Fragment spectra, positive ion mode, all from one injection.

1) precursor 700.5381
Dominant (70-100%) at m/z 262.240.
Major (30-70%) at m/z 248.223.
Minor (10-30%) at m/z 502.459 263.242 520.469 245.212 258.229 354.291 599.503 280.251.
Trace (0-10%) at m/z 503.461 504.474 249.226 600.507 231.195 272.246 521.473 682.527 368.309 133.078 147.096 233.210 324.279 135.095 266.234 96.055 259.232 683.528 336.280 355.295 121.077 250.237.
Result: Tentative composition C39H74NO9+. Eluted at 6.7 min.

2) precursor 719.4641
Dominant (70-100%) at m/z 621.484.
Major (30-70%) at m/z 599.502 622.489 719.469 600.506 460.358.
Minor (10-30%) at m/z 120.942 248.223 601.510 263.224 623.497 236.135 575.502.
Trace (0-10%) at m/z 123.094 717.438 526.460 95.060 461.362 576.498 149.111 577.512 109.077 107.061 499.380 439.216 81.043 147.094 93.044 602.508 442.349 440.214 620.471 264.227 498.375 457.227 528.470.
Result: Tentative composition C39H69NaO8P+. Confidence 0.51. Eluted at 6.5 min.
Annotated peaks: 719.469 precursor; 621.484 C39H66NaO4+ loss of H3PO4; 599.502 C37H68NaO4+; 499.380 C32H51O4+

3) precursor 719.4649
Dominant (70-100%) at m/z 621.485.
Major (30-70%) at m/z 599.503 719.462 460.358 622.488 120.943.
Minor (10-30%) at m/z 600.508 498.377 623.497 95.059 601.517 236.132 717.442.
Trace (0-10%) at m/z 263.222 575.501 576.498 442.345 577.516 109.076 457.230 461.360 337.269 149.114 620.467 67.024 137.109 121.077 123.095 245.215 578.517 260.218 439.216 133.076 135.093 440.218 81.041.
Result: Tentative composition C39H69NaO8P+. Confidence 0.51. Eluted at 6.6 min.
Annotated peaks: 719.462 precursor; 621.485 C39H66NaO4+ loss of H3PO4; 599.503 C37H68NaO4+; 577.516 C37H69O4+; 263.222 C14H31O4+

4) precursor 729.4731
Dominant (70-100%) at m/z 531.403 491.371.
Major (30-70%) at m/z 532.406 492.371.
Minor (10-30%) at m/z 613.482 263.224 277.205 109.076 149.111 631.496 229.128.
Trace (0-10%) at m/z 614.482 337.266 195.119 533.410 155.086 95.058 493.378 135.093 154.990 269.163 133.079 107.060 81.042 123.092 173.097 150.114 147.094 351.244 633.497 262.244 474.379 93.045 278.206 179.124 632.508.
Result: Tentative composition C39H70O10P+. This ion alone may not settle the call. Confidence 0.53. Eluted at 6.5 min.
Annotated peaks: 631.496 C39H67O6+ loss of H3PO4; 531.403 C33H55O5+; 492.371 C30H53O3P+•; 491.371 C30H51O5+; 155.086 C12H11+; 154.990 C6H4O3P+

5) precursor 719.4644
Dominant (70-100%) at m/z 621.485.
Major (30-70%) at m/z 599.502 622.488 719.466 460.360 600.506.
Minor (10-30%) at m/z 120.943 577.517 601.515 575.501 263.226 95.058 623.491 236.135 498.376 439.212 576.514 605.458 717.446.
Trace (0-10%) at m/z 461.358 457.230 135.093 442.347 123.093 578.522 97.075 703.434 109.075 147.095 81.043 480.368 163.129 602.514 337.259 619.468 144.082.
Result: Tentatively the lipid PA 36:4 (C39H69O8P, [M+Na]+). Eluted at 6.8 min.

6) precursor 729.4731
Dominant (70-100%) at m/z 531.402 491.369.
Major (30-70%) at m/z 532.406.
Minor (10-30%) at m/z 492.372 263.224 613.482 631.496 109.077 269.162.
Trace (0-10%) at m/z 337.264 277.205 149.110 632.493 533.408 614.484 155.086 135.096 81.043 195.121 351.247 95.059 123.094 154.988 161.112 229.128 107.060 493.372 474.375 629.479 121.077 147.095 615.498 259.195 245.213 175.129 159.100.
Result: Neutral losses: H3PO4 to 631.496. Small ions: 109.077 C6H9N2+, 107.060 C6H7N2+. Eluted at 6.6 min.

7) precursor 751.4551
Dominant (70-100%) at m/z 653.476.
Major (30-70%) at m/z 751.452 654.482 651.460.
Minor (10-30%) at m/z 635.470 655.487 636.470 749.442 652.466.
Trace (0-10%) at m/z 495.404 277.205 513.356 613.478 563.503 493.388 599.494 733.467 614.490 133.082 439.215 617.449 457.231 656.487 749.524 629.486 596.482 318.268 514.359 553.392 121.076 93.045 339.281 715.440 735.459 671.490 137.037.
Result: Tentative composition C39H69NaO10P+. This ion alone may not settle the call. Confidence 0.71. Eluted at 6.6 min.
Annotated peaks: 751.452 precursor; 654.482 C39H67NaO6+•; 653.476 C39H66NaO6+ loss of H3PO4; 613.478 C37H66NaO5+; 457.231 C21H39NaO7P+

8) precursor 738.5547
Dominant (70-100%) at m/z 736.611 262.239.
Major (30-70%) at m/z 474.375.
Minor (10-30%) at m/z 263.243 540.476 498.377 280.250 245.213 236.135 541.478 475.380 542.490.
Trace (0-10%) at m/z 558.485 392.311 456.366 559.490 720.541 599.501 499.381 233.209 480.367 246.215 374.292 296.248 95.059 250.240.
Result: Tentative composition C42H76NO9+. A better scan would help confirm this. Eluted at 6.7 min.

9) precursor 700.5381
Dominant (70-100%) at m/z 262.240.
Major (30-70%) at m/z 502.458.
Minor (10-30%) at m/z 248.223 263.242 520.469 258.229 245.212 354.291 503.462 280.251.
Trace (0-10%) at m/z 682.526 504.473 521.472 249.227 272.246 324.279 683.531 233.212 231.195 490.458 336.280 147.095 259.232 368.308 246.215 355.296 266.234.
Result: Tentative composition C39H74NO9+. Eluted at 6.7 min.

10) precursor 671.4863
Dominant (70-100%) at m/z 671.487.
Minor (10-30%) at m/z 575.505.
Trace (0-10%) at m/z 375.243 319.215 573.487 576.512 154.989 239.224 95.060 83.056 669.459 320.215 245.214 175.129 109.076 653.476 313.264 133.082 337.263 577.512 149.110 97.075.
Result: Tentative composition C39H68NaO7+. This spectrum alone may not be enough to confirm it. Eluted at 6.5 min.

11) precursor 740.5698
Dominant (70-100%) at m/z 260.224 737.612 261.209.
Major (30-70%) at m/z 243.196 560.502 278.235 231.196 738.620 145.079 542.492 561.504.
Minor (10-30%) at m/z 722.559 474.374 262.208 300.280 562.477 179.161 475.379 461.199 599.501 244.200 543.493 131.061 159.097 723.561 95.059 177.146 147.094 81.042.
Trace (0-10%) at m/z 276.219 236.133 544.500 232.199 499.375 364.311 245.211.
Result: Tentative composition C42H78NO9+. Eluted at 6.6 min.

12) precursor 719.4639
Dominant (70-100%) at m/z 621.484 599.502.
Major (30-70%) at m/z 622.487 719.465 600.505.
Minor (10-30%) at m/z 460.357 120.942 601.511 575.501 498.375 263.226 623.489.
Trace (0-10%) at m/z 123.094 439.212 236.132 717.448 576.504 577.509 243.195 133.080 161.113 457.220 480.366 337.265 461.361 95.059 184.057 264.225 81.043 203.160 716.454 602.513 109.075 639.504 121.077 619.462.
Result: Tentative composition C39H69NaO8P+. Confidence 0.51. Eluted at 6.6 min.
Annotated peaks: 719.465 precursor; 621.484 C39H66NaO4+ loss of H3PO4; 599.502 C37H68NaO4+; 460.357 C29H48O4+•; 243.195 C14H27O3+

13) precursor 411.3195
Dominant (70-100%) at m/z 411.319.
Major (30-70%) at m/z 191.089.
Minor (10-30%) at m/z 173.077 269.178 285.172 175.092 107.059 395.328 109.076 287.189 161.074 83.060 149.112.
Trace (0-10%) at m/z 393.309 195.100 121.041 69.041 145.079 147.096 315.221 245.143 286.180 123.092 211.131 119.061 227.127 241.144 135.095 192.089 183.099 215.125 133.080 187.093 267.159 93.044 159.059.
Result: Neutral losses: H2O to 393.309. Small ions: 123.092 C7H11N2+, 109.076 C6H9N2+, 93.044 C5H5N2+, 83.060 C4H7N2+. Eluted at 6.5 min.

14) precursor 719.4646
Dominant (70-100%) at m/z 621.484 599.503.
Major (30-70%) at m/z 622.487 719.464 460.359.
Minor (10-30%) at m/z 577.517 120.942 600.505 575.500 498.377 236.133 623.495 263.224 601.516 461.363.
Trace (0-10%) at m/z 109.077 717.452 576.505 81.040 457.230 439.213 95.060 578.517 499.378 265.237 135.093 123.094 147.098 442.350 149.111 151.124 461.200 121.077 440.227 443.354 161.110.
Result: Tentatively the lipid PA 36:4 (C39H69O8P, [M+Na]+). Confidence 0.53. Eluted at 6.8 min.
Annotated peaks: 719.464 precursor; 621.484 C39H66NaO4+ loss of H3PO4; 599.503 C37H68NaO4+; 577.517 C37H69O4+; 457.230 C21H39NaO7P+

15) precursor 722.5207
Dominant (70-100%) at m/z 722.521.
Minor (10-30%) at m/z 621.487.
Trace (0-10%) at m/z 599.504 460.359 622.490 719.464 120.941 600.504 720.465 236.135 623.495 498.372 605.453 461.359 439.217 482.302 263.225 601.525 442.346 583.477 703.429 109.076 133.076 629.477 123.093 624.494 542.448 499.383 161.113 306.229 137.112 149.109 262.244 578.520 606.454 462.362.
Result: Small ions: 133.076 C8H9N2+, 109.076 C6H9N2+. Eluted at 6.7 min.

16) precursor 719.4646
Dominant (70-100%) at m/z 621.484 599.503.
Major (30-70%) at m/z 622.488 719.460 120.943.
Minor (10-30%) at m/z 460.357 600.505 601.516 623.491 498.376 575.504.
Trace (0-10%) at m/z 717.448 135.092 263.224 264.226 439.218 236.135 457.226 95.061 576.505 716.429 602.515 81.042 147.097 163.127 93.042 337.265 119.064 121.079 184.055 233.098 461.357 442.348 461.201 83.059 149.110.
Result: Tentative composition C39H69NaO8P+. Confidence 0.51. Eluted at 6.5 min.
Annotated peaks: 719.460 precursor; 621.484 C39H66NaO4+ loss of H3PO4; 599.503 C37H68NaO4+; 460.357 C29H48O4+•

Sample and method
Species: Scutiger ellisii
Instrument: impact HD
Extract: methanol
Setting: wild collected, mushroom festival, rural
Material: mushroom fruiting body tissue
Data set: Mount Pisgah Mushrooms 2019 Samples
Keywords: Mushrooms, Mount Pisgah
